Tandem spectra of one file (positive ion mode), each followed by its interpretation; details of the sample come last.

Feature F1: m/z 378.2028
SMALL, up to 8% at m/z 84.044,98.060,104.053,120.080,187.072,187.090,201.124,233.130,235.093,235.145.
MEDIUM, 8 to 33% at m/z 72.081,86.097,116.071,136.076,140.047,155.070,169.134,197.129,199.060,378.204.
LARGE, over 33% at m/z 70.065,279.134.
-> Tentative composition C19H28N3O5+. This spectrum alone may not be enough to confirm it. Estimated probability 0.62. Retention time: 199 s.
Fragment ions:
m/z 70.065 C4H8N+
m/z 72.081 C4H10N+
m/z 86.097 C5H12N+
m/z 116.071 C5H10NO2+
m/z 120.080 C8H10N+
m/z 136.076 C8H10NO+
m/z 140.047 C7H8O3+•
m/z 155.070 C8H11O3+
m/z 169.134 C9H17N2O+
m/z 187.072 C7H11N2O4+
m/z 197.129 C10H17N2O2+
m/z 199.060 C9H11O5+
m/z 201.124 C9H17N2O3+
m/z 235.145 C13H19N2O2+
m/z 279.134 C14H19N2O4+
m/z 378.204 precursor

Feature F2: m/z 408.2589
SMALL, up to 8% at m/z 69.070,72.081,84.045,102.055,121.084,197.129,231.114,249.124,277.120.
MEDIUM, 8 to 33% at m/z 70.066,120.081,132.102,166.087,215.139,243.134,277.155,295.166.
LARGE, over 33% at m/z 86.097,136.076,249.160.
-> Small ions: 166.087 C9H12NO2+, 136.076 C8H10NO+, 132.102 C6H14NO2+, 120.081 C8H10N+, 102.055 C4H8NO2+, 86.097 C5H12N+, 70.066 C4H8N+. Retention time: 326 s.

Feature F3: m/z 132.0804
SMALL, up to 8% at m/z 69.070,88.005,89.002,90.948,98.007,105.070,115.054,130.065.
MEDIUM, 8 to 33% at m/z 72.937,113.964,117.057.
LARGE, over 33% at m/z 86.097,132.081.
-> Tentative composition C9H10N+. Retention time: 163 s.

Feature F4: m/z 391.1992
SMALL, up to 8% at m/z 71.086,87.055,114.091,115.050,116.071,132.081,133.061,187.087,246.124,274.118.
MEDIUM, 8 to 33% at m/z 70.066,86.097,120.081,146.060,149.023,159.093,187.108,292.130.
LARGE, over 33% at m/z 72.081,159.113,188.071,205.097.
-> [M+H]+ of C19H26N4O5; a weak lead is CC(C)C(NC(=O)C(N)CO)C(=O)NC(Cc1c[nH]c2ccccc12)C(=O)O or something close to it. Estimated probability 0.52. Retention time: 296 s.
Candidates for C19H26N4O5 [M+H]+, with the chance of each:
CC(C)C(N)C(=O)NC(CO)C(=O)NC(Cc1c[nH]c2ccccc12)C(=O)O 0.21
CC(C)C(NC(=O)C(N)CO)C(=O)NC(Cc1c[nH]c2ccccc12)C(=O)O 0.03
other 0.76
Fragment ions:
m/z 70.066 C4H8N+
m/z 72.081 C4H10N+
m/z 86.097 C5H12N+
m/z 87.055 C3H7N2O+
m/z 114.091 C6H12NO+
m/z 116.071 C5H10NO2+
m/z 120.081 C8H10N+
m/z 132.081 C9H10N+
m/z 133.061 C4H9N2O3+
m/z 146.060 C9H8NO+
m/z 149.023 C8H5O3+
m/z 159.093 C10H11N2+
m/z 159.113 C7H15N2O2+
m/z 187.108 C8H15N2O3+
m/z 188.071 C11H10NO2+
m/z 205.097 C11H13N2O2+
m/z 246.124 C13H16N3O2+
m/z 292.130 C14H18N3O4+

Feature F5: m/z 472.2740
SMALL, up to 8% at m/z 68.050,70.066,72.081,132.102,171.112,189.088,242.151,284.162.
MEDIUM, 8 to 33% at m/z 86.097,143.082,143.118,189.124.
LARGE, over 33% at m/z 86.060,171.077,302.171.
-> Small ions: 171.077 C7H11N2O3+, 143.118 C7H15N2O+, 143.082 C6H11N2O2+, 86.097 C5H12N+, 86.060 C4H8NO+, 72.081 C4H10N+, 70.066 C4H8N+. Retention time: 314 s.

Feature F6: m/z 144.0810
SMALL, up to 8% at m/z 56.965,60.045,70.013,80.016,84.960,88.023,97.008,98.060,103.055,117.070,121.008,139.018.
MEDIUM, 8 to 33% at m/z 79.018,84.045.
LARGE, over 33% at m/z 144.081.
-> Tentative composition C10H10N+. Retention time: 428 s.

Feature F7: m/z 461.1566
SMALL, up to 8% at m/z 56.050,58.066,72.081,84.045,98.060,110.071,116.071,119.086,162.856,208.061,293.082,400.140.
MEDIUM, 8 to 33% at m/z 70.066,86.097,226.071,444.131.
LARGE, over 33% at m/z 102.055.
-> Tentative formulas, best first: C22H25N2O9+, score 0.51; C23H29N2O4S2+, score 0.37. If C22H25N2O9+: fragment formulas: 444.131 C22H22NO9+, 400.140 C21H22NO7+, 226.071 C10H12NO5+, 102.055 C4H8NO2+, 86.097 C5H12N+, 72.081 C4H10N+, 70.066 C4H8N+. Retention time: 408 s.

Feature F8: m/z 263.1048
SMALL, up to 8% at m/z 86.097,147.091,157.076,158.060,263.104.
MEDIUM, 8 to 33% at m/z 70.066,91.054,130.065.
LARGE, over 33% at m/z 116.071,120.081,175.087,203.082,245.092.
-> Small ions: 157.076 C10H9N2+, 130.065 C9H8N+, 120.081 C8H10N+, 116.071 C5H10NO2+, 91.054 C7H7+, 70.066 C4H8N+. Retention time: 279 s.

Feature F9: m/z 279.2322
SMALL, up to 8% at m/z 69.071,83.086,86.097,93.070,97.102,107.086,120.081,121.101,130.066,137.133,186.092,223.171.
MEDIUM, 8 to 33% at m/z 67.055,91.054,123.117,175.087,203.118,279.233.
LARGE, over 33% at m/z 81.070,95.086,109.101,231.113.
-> The ion is C18H31O2+. Class: Fatty Acyls. Estimated probability 1.00. Retention time: 405 s.
Fragment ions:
m/z 67.055 C5H7+
m/z 69.071 C5H9+
m/z 81.070 C6H9+
m/z 91.054 C7H7+
m/z 95.086 C7H11+
m/z 109.101 C8H13+
m/z 123.117 C9H15+
m/z 137.133 C10H17+
m/z 279.233 precursor

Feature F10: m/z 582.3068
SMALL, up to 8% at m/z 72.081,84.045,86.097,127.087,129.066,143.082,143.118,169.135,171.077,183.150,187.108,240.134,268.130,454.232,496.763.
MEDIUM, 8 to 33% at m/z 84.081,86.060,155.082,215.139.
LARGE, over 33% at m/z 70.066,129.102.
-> Small ions: 171.077 C7H11N2O3+, 155.082 C7H11N2O2+, 143.118 C7H15N2O+, 143.082 C6H11N2O2+, 129.102 C6H13N2O+, 127.087 C6H11N2O+, 86.097 C5H12N+, 86.060 C4H8NO+, 84.081 C5H10N+, 84.045 C4H6NO+, 70.066 C4H8N+. Retention time: 77 s.

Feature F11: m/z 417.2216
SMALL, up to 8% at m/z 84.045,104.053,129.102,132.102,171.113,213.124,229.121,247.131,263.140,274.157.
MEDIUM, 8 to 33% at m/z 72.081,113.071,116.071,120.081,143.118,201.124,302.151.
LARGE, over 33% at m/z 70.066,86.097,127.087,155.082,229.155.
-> Tentative formulas, best first: C23H33N2O3S+, score 0.16. Small ions: 155.082 C7H11N2O2+, 143.118 C7H15N2O+, 132.102 C6H14NO2+, 129.102 C6H13N2O+, 127.087 C6H11N2O+, 120.081 C8H10N+, 116.071 C5H10NO2+, 113.071 C5H9N2O+, 86.097 C5H12N+, 72.081 C4H10N+, 70.066 C4H8N+. Retention time: 291 s.

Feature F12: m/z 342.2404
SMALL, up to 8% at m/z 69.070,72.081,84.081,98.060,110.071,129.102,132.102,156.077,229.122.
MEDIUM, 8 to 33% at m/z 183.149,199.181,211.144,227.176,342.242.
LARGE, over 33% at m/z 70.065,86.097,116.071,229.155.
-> Likely formula C17H31N3O4 ([M+H]+, ion C17H32N3O4+). Class: Carboxylic acids and derivatives. Estimated probability 1.00. Retention time: 71 s.
Candidates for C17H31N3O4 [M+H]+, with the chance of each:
diprotin A, CCC(C)C(N)C(=O)N1CCCC1C(=O)NC(C(=O)O)C(C)CC 0.13
Ile-Leu-Pro, CCC(C)C(N)C(=O)NC(CC(C)C)C(=O)N1CCCC1C(=O)O 0.05
Ile-Ile-Pro, CCC(C)C(N)C(=O)NC(C(=O)N1CCCC1C(=O)O)C(C)CC 0.04
other 0.78
Fragment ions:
m/z 70.065 C4H8N+
m/z 72.081 C4H10N+
m/z 84.081 C5H10N+
m/z 86.097 C5H12N+
m/z 110.071 C5H8N3+
m/z 116.071 C5H10NO2+
m/z 129.102 C6H13N2O+
m/z 183.149 C10H19N2O+
m/z 199.181 C11H23N2O+
m/z 211.144 C11H19N2O2+
m/z 227.176 C12H23N2O2+
m/z 229.155 C11H21N2O3+
m/z 342.242 precursor

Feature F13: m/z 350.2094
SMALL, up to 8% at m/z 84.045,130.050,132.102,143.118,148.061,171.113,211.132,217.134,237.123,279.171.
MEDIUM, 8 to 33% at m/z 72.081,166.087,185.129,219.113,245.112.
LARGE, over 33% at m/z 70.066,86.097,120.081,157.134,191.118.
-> [M+H]+ of C18H27N3O4; a weak lead is Ala-Phe-Ile, CCC(C)C(NC(=O)C(Cc1ccccc1)NC(=O)C(C)N)C(=O)O or something close to it. Estimated probability 0.52. Retention time: 319 s.
Candidates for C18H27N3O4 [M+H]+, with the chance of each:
Ala-Phe-Leu, CC(C)CC(NC(=O)C(Cc1ccccc1)NC(=O)C(C)N)C(=O)O 0.16
Ala-Phe-Ile, CCC(C)C(NC(=O)C(Cc1ccccc1)NC(=O)C(C)N)C(=O)O 0.12
other 0.72
Fragment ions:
m/z 70.066 C4H8N+
m/z 72.081 C4H10N+
m/z 86.097 C5H12N+
m/z 120.081 C8H10N+
m/z 132.102 C6H14NO2+
m/z 143.118 C7H15N2O+
m/z 148.061 C5H10NO4+
m/z 157.134 C8H17N2O+
m/z 166.087 C9H12NO2+
m/z 185.129 C9H17N2O2+
m/z 191.118 C11H15N2O+
m/z 217.134 C13H17N2O+
m/z 219.113 C12H15N2O2+
m/z 237.123 C12H17N2O3+
m/z 279.171 C15H23N2O3+

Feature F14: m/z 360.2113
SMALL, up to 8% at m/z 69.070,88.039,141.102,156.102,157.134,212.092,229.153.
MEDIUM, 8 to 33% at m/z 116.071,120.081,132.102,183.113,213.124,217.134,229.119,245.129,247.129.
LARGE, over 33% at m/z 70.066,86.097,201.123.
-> [M+H]+ of C16H29N3O6; a weak lead is Leu-Asp-Ile, CCC(C)C(NC(=O)C(CC(=O)O)NC(=O)C(N)CC(C)C)C(=O)O or something close to it. Estimated probability 0.51. Retention time: 292 s.
Candidates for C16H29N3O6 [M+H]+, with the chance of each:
Ile-Asp-Ile, CCC(C)C(N)C(=O)NC(CC(=O)O)C(=O)NC(C(=O)O)C(C)CC 0.13
Leu-Asp-Ile, CCC(C)C(NC(=O)C(CC(=O)O)NC(=O)C(N)CC(C)C)C(=O)O 0.08
Ile-Asp-Leu, CCC(C)C(N)C(=O)NC(CC(=O)O)C(=O)NC(CC(C)C)C(=O)O 0.06
Leu-Asp-Leu, CC(C)CC(N)C(=O)NC(CC(=O)O)C(=O)NC(CC(C)C)C(=O)O 0.06
other 0.67
Fragment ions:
m/z 69.070 C5H9+
m/z 70.066 C4H8N+
m/z 86.097 C5H12N+
m/z 116.071 C5H10NO2+
m/z 120.081 C8H10N+
m/z 132.102 C6H14NO2+
m/z 183.113 C9H15N2O2+
m/z 201.123 C9H17N2O3+
m/z 213.124 C10H17N2O3+
m/z 217.134 C13H17N2O+
m/z 229.119 C10H17N2O4+
m/z 245.129 C14H17N2O2+
m/z 247.129 C10H19N2O5+

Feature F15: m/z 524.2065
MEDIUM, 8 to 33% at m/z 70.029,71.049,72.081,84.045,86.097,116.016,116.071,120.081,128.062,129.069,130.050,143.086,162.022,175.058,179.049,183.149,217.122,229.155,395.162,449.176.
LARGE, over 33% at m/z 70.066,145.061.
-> Tentative formulas, best first: C24H34N3O8S+, score 0.37. Small ions: 145.061 C5H9N2O3+, 143.086 C11H11+, 130.050 C5H8NO3+, 120.081 C8H10N+, 116.071 C5H10NO2+, 86.097 C5H12N+, 84.045 C4H6NO+, 72.081 C4H10N+, 71.049 C4H7O+, 70.066 C4H8N+, 70.029 C3H4NO+. Retention time: 411 s.

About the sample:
Organism or sample type: Bacteroides thetaiotaomicron
MS platform: Q Exactive
Study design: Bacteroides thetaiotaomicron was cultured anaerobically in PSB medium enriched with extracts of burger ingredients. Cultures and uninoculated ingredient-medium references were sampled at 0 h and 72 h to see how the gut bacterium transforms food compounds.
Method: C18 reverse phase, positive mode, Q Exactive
Time: 0 h
Strain: VPI-5482
Treatment: Lettuce extract
Medium: PSB
Extract: C18 SPE, methanol-water (1:1)
Study: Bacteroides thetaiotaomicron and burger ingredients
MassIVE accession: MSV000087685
